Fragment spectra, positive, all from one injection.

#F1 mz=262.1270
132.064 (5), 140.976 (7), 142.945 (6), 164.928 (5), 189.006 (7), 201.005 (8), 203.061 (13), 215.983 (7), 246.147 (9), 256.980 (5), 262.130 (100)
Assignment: Best ion formula, uncertain: C11H20NO6+. Another ion of the same compound would help confirm this. RT 20 s.

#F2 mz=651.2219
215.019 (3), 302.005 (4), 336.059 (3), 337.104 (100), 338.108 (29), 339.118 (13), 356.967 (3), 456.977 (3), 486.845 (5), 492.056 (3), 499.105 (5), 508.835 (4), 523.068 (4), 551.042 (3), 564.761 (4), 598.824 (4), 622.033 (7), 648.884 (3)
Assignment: Best ion formula, uncertain: C36H36NaO10+. (p = 0.62). RT 24 s.
Annotated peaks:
- 499.105 C28H19O9+ (C8H17NaO lost)

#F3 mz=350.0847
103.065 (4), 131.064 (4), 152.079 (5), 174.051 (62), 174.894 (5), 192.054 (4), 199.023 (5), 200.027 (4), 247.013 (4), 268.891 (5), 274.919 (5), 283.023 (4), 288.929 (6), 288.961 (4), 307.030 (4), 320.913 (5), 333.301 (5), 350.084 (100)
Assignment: [M+Na]+ of C14H17NO8; a weak lead is Acetaminophen glucuronide, CC(=O)Nc1ccc(OC2OC(C(=O)O)C(O)C(O)C2O)cc1 or something close to it. Likely class: Organooxygen compounds. A better scan would help confirm this. (p = 0.69). RT 34 s.
Ranked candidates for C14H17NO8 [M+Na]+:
- Acetaminophen glucuronide, CC(=O)Nc1ccc(OC2OC(C(=O)O)C(O)C(O)C2O)cc1 0.69
- CC(=O)Nc1ccccc1OC1OC(C(=O)O)C(O)C(O)C1O 0.03
- CC(=O)Nc1cccc(OC2OC(C(=O)O)C(O)C(O)C2O)c1 (in silico) 0.03
- not listed 0.25
Annotated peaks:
- 174.051 C8H9NNaO2+ (C6H8O6 lost)
- 199.023 C8H7O6+ (C6H10NNaO2 lost)
- 350.084 precursor

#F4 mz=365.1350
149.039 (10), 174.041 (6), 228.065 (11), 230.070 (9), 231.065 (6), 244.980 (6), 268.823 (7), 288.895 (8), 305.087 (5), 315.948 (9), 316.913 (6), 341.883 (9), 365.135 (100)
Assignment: Composition C20H22NaO5+; not identified further. Another ion of the same compound would help confirm this. RT 40 s.

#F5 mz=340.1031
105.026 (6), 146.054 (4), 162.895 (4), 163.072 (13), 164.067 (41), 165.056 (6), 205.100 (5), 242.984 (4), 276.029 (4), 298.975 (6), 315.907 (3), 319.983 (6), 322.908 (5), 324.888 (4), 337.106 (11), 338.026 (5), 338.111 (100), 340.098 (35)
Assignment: Best ion formula, uncertain: C15H18NO8+. A better scan would help confirm this. Much of the strong signal is not assigned to this ion. RT 49 s.

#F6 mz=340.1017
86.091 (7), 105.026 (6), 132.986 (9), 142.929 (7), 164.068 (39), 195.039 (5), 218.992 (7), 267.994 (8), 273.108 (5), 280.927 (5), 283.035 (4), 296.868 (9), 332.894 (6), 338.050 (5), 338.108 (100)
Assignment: Best ion formula, uncertain: C15H18NO8+. A better scan would help confirm this. Much of the strong signal is not assigned to this ion. RT 118 s.

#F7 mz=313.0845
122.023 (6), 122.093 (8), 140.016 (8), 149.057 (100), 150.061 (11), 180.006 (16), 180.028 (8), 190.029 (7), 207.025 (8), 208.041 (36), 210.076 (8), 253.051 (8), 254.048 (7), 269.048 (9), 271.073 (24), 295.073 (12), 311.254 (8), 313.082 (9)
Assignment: Composition C13H17N2O5S+; not identified further. A better scan would help confirm this. RT 129 s.

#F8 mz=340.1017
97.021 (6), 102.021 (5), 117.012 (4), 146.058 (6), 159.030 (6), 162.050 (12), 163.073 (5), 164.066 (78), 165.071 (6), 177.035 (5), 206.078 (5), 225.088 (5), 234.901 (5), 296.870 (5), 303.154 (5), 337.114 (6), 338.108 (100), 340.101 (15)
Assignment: Best ion formula, uncertain: C15H18NO8+. A better scan would help confirm this. RT 144 s.

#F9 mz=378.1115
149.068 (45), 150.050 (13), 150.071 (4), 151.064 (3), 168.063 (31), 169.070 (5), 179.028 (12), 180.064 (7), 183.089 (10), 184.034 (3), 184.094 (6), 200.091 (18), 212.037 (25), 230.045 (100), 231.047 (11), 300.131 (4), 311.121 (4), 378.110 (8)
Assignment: Ion C17H20N3O5S+, likely [M+H]+ of C17H19N3O5S; structure open. (p = 0.82). RT 149 s.
Annotated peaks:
- 150.050 C3H8N3O4+
- 179.028 C8H7N2OS+ (C9H13NO4 lost)
- 180.064 C9H10NO3+ (C8H10N2O2S lost)
- 200.091 C9H14NO4+ (C8H6N2OS lost)
- 212.037 C9H10NO3S+ (C8H10N2O2 lost)
- 378.110 precursor

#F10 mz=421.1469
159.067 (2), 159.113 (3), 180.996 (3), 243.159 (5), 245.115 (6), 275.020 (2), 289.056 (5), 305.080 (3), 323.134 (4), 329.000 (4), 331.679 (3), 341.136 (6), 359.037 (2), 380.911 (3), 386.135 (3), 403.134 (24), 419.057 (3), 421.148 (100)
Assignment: Ion C19H26NaO9+, likely [M+Na]+ of C19H26O9; structure open. A better scan would help confirm this. (p = 0.75). RT 164 s.
Annotated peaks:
- 243.159 C13H23O4+ (C6H3NaO5 lost)
- 289.056 C11H13O9+ (C8H13Na lost)
- 323.134 C13H23O9+ (C6H3Na lost)
- 341.136 C18H22NaO5+ (CH4O4 lost)
- 403.134 C19H24NaO8+ (H2O lost)
- 421.148 precursor

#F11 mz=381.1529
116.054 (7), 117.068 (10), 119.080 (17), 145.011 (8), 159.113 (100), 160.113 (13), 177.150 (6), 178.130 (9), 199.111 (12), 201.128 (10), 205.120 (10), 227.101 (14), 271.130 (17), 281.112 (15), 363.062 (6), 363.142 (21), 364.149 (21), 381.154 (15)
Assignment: Composition C19H25O8+; not identified further. A better scan would help confirm this. Much of the strong signal is not assigned to this ion. RT 164 s.

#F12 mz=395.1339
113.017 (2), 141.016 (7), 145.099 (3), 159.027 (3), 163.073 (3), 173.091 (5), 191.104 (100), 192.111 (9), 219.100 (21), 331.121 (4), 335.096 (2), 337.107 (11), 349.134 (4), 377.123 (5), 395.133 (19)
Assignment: Best ion formula, uncertain: C19H23O9+. A better scan would help confirm this. (p = 0.90). RT 168 s.
Ranked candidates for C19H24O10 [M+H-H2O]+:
- CC(Cc1ccc(C(C)C(=O)OC2OC(C(=O)O)C(O)C(O)C2O)cc1)C(=O)O 0.25
- not listed 0.75
Annotated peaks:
- 191.104 C12H15O2+
- 219.100 C13H15O3+ (C6H8O6 lost)
- 377.123 C19H21O8+ (H2O lost)
- 395.133 precursor

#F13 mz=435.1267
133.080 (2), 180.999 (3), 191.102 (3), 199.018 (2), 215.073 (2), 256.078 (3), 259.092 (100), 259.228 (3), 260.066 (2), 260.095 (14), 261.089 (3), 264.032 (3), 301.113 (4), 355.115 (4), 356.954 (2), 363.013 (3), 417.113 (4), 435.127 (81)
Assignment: Best ion formula, uncertain: C21H23O10+. A better scan would help confirm this. Much of the strong signal is not assigned to this ion. RT 169 s.

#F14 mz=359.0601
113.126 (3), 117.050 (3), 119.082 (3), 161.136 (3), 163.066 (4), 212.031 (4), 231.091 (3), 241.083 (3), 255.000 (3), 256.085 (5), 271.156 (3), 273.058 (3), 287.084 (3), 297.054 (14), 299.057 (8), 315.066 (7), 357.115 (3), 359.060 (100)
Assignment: Mass differences fit C3H2O3 to 273.058. No confident formula. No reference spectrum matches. RT 178 s.

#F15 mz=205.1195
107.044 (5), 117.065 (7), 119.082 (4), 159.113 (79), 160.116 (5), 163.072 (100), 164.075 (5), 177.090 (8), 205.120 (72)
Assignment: Mass differences fit C3H6 to 163.072, CH2O2 to 159.113. Ranked ion formulas (unconfirmed): C8H17N2O4+ 0.25; C11H18NaO2+ 0.09. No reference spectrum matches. RT 183 s.

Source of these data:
Organism: Homo sapiens
Instrument: maXis
Sample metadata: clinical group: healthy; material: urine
Data set: DrugMetabolism
